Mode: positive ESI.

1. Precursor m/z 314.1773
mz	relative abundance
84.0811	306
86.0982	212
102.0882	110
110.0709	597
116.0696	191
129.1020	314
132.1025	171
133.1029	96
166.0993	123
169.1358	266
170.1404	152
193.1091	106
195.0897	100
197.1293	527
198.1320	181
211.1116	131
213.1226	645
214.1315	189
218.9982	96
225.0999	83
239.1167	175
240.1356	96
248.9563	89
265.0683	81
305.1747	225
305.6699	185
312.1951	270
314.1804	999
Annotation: By mass alone: 170.1404 C7H16N5+, 132.1025 C6H14NO2+, 110.0709 C5H8N3+, 84.0811 C5H10N+. Formula: undetermined. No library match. Retention 117 s.

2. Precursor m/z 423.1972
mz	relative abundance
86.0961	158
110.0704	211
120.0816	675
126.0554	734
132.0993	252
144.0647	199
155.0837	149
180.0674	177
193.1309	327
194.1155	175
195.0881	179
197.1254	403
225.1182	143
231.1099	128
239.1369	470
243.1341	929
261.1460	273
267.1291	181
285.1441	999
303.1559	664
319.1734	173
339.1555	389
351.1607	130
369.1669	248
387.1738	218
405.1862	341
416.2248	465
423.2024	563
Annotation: Mass differences fit H2O to 405.1862, C6H12O6 to 243.1341. By mass alone: 126.0554 C6H8NO2+, 86.0961 C5H12N+. Formula: undetermined. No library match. Retention 151 s.

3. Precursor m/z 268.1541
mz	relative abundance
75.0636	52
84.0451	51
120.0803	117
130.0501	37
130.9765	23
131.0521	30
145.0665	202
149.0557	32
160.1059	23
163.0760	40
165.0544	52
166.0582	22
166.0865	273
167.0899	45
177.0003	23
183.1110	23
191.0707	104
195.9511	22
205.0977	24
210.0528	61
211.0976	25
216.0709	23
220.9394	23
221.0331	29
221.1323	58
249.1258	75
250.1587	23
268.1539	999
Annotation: Ion formula probably C14H22NO4+. Estimated probability 0.66. Retention 132 s.
Fragment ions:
268.1539: precursor
211.0976: C11H15O4+ loss of C3H7N
191.0707: C11H11O3+ loss of C3H11NO
166.0865: C9H12NO2+ loss of C5H10O2
165.0544: C9H9O3+ loss of C5H13NO
163.0760: C10H11O2+ loss of C4H11NO2
130.0501: C5H8NO3+ loss of C9H14O
120.0803: C8H10N+ loss of C6H12O4
84.0451: C4H6NO+ loss of C10H16O3
Ranked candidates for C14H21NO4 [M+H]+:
0.46 3,5-diethoxycarbonyl-1,4-dihydrocollidine, CCOC(=O)C1=C(C)NC(C)=C(C(=O)OCC)C1C
0.54 not listed

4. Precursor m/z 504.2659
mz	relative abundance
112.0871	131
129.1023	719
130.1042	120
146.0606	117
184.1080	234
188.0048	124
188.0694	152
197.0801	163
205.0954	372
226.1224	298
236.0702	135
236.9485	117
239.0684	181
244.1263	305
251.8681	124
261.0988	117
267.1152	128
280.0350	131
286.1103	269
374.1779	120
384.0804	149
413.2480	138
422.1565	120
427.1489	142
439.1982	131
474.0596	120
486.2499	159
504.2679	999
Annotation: By mass alone: 129.1023 C6H13N2O+, 112.0871 C5H10N3+. Formula: undetermined. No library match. Retention 119 s.

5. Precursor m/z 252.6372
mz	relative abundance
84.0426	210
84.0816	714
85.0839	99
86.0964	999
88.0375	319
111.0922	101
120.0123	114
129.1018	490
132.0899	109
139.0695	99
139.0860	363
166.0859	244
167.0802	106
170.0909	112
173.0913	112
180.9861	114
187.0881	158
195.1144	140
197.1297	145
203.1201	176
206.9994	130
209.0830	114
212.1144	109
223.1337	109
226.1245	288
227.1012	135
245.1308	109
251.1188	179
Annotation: Formula: undetermined. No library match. Retention 119 s.

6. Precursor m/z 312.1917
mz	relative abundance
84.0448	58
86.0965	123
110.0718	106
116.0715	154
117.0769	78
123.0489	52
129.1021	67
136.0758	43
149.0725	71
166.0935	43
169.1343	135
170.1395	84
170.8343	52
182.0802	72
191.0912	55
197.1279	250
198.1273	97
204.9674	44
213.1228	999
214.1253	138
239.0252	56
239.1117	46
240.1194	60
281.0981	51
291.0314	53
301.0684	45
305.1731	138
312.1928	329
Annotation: [M+H]+ of C15H25N3O4; probably Val-pro-pro, CC(C)C(N)C(=O)N1CCCC1C(=O)N1CCCC1C(=O)O or a near isomer. Estimated probability 0.79. Retention 118 s.
Fragment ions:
312.1928: precursor
213.1228: C10H17N2O3+ loss of C5H9NO
198.1273: C14H16N+ loss of CH10N2O4
197.1279: C10H17N2O2+ loss of C5H9NO2
169.1343: C9H17N2O+ loss of C6H9NO3
136.0758: C8H10NO+ loss of C7H16N2O3
129.1021: C6H13N2O+ loss of C9H13NO3
116.0715: C5H10NO2+ loss of C10H16N2O2
110.0718: C5H8N3+
86.0965: C5H12N+
84.0448: C4H6NO+
Ranked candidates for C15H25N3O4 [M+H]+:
0.79 Val-pro-pro, CC(C)C(N)C(=O)N1CCCC1C(=O)N1CCCC1C(=O)O
0.21 not listed

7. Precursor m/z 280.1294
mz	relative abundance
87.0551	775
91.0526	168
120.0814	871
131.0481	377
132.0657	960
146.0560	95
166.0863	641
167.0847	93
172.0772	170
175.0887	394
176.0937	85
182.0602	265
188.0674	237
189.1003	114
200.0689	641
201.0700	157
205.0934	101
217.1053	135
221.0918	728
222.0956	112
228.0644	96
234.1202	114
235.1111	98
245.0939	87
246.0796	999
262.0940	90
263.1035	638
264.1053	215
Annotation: [M+H]+ of C13H17N3O4; probably asparaginyl-phenylalanine, NC(=O)CC(N)C(=O)NC(Cc1ccccc1)C(=O)O or a near isomer. Class: Carboxylic acids and derivatives. Estimated probability 0.73. Retention 126 s.
Fragment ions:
263.1035: C13H15N2O4+ loss of NH3
221.0918: C11H13N2O3+ loss of C2H5NO
188.0674: C6H10N3O4+ loss of C7H8
182.0602: C12H8NO+ loss of CH10N2O3
166.0863: C9H12NO2+ loss of C4H6N2O2
146.0560: C4H8N3O3+ loss of C9H10O
132.0657: C5H10NO3+ loss of C8H8N2O
131.0481: C7H5N3+•
120.0814: C8H10N+ loss of C5H8N2O4
87.0551: C3H7N2O+ loss of C10H11NO3
Ranked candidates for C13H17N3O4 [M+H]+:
0.73 asparaginyl-phenylalanine, NC(=O)CC(N)C(=O)NC(Cc1ccccc1)C(=O)O
0.05 NC(=O)CC(N)C(=O)NC(=O)C(O)Cc1ccccc1 (in silico)
0.22 not listed

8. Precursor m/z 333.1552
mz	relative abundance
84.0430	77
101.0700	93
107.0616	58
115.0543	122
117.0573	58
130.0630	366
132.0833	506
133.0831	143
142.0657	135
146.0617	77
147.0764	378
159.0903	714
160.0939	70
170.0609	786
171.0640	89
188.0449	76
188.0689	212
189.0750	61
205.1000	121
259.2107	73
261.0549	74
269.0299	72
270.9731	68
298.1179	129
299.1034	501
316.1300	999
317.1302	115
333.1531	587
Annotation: Mass differences fit H2O + NH3 to 298.1179. By mass alone: 147.0764 C5H11N2O3+, 142.0657 C10H8N+, 115.0543 C9H7+. Formula: undetermined. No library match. Retention 118 s.

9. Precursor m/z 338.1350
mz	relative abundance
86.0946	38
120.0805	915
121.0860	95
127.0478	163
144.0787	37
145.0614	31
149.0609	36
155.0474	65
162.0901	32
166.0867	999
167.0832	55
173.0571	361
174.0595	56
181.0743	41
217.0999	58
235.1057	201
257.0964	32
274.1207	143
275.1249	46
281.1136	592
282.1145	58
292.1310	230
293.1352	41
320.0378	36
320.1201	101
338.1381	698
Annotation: By mass alone: 166.0867 C9H12NO2+, 120.0805 C8H10N+. Formula: undetermined. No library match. Retention 138 s.

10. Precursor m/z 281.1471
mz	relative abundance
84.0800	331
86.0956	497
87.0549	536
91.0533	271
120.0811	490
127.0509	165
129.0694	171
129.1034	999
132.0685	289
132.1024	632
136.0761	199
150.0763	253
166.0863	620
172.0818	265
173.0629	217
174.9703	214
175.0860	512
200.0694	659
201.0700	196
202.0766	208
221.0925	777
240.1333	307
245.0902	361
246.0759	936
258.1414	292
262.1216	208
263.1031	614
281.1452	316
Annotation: By mass alone: 150.0763 C5H12NO4+, 132.1024 C6H14NO2+, 87.0549 C3H7N2O+. Formula: undetermined. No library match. Retention 121 s.

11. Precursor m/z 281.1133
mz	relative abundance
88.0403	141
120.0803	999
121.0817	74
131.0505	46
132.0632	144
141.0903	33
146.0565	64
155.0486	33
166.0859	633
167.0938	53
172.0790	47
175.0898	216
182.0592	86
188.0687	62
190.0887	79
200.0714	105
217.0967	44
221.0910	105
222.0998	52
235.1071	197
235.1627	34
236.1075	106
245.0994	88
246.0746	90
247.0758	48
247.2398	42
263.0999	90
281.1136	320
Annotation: C13H17N2O5+; most likely C13H16N2O5 as [M+H]+. No structure assigned. A better scan would help confirm this. Estimated probability 0.85. Retention 131 s.
Fragment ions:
281.1136: precursor
235.1071: C12H15N2O3+ loss of CH2O2
217.0967: C12H13N2O2+ loss of CH2O2 + H2O
200.0714: C12H10NO2+ loss of CH7NO3
182.0592: C12H8NO+ loss of CH9NO4
166.0859: C9H12NO2+ loss of C4H5NO3
120.0803: C8H10N+ loss of C5H7NO5
88.0403: C3H6NO2+ loss of C10H11NO3
Ranked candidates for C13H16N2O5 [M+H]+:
0.18 5-amino-5-oxo-2-[(2-phenoxyacetyl)amino]pentanoic acid, NC(=O)CCC(NC(=O)COc1ccccc1)C(=O)O (in silico)
0.82 not listed

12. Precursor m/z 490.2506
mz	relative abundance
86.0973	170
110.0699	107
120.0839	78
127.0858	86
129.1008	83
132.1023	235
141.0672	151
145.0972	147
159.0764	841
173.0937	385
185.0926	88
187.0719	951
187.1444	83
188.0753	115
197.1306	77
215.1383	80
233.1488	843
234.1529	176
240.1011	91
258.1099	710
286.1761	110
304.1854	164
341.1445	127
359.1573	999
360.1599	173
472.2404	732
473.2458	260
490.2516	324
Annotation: Ion formula probably C20H36N5O9+. Estimated probability 0.78. Retention 151 s.
Fragment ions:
490.2516: precursor
472.2404: C20H34N5O8+ loss of H2O
359.1573: C14H23N4O7+ loss of C6H13NO2
286.1761: C13H24N3O4+
258.1099: C12H18O6+•
215.1383: C10H19N2O3+
187.1444: C9H19N2O2+
187.0719: C7H11N2O4+
185.0926: C8H13N2O3+
159.0764: C6H11N2O3+
145.0972: C6H13N2O2+
132.1023: C6H14NO2+
127.0858: C6H11N2O+
86.0973: C5H12N+

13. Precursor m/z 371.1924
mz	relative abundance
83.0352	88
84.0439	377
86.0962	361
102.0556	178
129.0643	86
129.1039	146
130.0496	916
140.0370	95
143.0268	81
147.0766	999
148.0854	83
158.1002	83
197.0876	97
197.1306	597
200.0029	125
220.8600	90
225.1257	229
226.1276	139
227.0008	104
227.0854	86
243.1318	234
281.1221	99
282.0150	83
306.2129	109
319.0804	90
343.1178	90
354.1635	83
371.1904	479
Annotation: Ion formula probably C16H27N4O6+. Estimated probability 0.78. Retention 142 s.
Fragment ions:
225.1257: C14H15N3+•
197.0876: C4H13N4O5+ loss of C12H14O
147.0766: C5H11N2O3+
130.0496: C5H8NO3+
102.0556: C4H8NO2+
86.0962: C5H12N+
84.0439: C4H6NO+

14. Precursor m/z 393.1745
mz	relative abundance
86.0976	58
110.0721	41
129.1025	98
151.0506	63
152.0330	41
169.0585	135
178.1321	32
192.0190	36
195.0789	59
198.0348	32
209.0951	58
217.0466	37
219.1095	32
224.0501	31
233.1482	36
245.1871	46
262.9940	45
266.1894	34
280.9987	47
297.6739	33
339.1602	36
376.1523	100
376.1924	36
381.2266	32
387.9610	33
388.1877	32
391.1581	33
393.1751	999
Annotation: C16H26N4NaO6+; most likely C16H26N4O6 as [M+Na]+. No structure assigned. This ion alone may not settle the call. Estimated probability 0.75. Retention 147 s.
Fragment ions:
393.1751: precursor
219.1095: C7H15N4O4+ loss of C9H11NaO2
209.0951: C13H11N3+•
195.0789: C12H12NaO+ loss of C4H14N4O5
178.1321: C8H17N3Na+
169.0585: C5H10N2NaO3+
152.0330: C5H4N4O2+•
151.0506: C7H7N2O2+
129.1025: C6H13N2O+
110.0721: C5H8N3+

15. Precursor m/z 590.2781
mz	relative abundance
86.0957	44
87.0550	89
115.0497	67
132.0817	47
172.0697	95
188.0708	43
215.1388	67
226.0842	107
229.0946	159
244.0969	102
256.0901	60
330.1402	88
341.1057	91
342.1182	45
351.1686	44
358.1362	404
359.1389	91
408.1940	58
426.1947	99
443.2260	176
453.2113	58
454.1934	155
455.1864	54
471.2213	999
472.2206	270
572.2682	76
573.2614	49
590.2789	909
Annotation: By mass alone: 115.0497 C4H7N2O2+, 87.0550 C3H7N2O+. Formula: undetermined. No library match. Retention 131 s.

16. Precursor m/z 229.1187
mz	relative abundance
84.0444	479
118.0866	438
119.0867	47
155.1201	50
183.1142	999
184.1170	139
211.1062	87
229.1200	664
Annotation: Mass differences fit CH2O2 to 183.1142. By mass alone: 118.0866 C5H12NO2+, 84.0444 C4H6NO+. Formula: undetermined. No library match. Retention 134 s.

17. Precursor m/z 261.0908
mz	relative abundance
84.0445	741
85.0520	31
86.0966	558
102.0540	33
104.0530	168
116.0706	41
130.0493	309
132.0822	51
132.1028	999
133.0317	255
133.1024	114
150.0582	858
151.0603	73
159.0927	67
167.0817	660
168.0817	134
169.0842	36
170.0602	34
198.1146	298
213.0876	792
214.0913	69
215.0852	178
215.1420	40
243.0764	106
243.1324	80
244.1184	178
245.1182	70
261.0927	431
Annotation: [M+H]+ of C10H16N2O4S; probably PyroGlu-Met, CSCCC(NC(=O)C1CCC(=O)N1)C(=O)O or a near isomer. Class: Carboxylic acids and derivatives. Estimated probability 0.75. Retention 136 s.
Fragment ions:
261.0927: precursor
215.0852: C9H15N2O2S+ loss of CH2O2
213.0876: C9H13N2O4+ loss of CH4S
167.0817: C8H11N2O2+ loss of C2H6O2S
159.0927: C10H11N2+ loss of H6O4S
150.0582: C5H12NO2S+ loss of C5H5NO2
133.0317: C5H9O2S+ loss of C5H8N2O2
132.1028: C6H14NO2+ loss of C4H3NO2S
130.0493: C5H8NO3+ loss of C5H9NOS
116.0706: C5H10NO2+ loss of C5H7NO2S
104.0530: C4H10NS+ loss of C6H7NO4
86.0966: C5H12N+ loss of C5H5NO4S
84.0445: C4H6NO+ loss of C6H11NO3S
Ranked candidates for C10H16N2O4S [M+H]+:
0.75 PyroGlu-Met, CSCCC(NC(=O)C1CCC(=O)N1)C(=O)O
0.25 not listed

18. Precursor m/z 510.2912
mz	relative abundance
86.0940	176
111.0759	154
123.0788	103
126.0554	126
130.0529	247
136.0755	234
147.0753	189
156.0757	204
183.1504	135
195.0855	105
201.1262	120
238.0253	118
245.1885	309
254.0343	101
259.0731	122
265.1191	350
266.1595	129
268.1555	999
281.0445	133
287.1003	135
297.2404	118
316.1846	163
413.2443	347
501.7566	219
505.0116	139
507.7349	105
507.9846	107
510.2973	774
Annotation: By mass alone: 136.0755 C8H10NO+, 126.0554 C6H8NO2+. Formula: undetermined. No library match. Retention 153 s.

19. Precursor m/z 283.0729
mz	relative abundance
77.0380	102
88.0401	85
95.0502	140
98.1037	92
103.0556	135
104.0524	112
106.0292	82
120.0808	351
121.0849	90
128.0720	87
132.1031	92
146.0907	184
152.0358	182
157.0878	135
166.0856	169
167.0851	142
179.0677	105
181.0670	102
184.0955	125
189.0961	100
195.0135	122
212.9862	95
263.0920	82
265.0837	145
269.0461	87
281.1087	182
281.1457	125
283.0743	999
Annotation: By mass alone: 120.0808 C8H10N+. Formula: undetermined. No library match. Retention 137 s.

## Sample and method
Sample origin: Homo sapiens
Mass spectrometer: maXis 4G
Preparation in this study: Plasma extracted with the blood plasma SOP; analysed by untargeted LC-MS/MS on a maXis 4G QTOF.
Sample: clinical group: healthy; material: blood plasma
Study: Nobel twin study blood plasma
